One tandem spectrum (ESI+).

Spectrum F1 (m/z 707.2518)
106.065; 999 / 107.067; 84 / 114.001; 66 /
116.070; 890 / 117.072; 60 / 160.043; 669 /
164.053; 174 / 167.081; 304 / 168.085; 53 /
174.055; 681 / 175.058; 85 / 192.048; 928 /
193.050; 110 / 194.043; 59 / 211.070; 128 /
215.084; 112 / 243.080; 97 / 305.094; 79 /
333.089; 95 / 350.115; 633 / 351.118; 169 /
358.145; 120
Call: By mass alone: 167.081 C8H11N2O2+, 116.070 C5H10NO2+, 106.065 C7H8N+. Observed at 1.9 min.

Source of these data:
Source: Mus musculus
Instrument: impact
Sample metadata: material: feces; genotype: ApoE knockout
Title: ApoE-Knockout Mice Hypoxia Antibiotics
